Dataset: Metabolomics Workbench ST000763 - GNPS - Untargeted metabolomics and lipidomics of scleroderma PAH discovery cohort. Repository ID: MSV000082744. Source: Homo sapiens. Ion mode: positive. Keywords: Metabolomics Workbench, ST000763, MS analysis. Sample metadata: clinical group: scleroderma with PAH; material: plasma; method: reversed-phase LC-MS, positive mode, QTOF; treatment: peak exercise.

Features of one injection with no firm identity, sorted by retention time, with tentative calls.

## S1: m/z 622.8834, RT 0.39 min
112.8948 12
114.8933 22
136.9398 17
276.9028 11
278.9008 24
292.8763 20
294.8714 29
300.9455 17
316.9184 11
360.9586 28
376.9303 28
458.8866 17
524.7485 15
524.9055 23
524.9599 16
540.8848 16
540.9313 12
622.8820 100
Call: Likely inorganic or metal-containing ion. Confidence 0.80.

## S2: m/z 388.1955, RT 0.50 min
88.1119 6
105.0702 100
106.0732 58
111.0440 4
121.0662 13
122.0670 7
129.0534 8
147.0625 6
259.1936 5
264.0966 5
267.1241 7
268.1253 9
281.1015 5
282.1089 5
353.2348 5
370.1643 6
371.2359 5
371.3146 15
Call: By mass alone: 105.0702 C8H9+, 88.1119 C5H14N+.

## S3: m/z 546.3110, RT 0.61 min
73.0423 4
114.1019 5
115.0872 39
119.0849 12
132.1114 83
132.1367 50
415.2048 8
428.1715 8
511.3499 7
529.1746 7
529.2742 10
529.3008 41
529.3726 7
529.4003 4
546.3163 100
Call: By mass alone: 119.0849 C9H11+, 115.0872 C5H11N2O+, 114.1019 C5H12N3+.

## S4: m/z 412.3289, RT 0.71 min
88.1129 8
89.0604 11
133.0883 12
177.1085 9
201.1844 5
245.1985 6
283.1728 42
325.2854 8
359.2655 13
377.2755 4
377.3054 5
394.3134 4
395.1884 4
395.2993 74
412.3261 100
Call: By mass alone: 89.0604 C4H9O2+, 88.1129 C5H14N+. Possible markers: 89.0604 (polyethylene glycol unit).

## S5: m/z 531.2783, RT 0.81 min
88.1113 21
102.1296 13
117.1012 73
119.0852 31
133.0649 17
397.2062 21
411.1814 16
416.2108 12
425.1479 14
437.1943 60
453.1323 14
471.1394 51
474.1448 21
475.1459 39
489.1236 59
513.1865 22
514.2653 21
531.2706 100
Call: By mass alone: 119.0852 C9H11+, 88.1113 C5H14N+.

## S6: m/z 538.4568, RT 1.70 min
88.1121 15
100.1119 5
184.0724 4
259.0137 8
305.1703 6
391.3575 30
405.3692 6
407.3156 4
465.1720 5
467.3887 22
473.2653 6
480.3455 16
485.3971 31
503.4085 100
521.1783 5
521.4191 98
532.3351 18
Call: Tentative formulas, best first: C31H60N3O4+ (score 0.10, explains 69%). By mass alone: 100.1119 C6H14N+, 88.1121 C5H14N+.

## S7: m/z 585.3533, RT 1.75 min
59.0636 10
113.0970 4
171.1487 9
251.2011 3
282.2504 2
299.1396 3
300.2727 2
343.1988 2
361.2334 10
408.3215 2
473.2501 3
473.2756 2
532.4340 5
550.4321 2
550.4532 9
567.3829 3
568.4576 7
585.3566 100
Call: By mass alone: 113.0970 C7H13O+.

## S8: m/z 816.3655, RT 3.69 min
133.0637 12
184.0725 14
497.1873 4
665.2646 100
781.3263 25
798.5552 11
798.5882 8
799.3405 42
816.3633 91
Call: Precursor loses NH3 to 799.3405, H2O + NH3 to 781.3263.
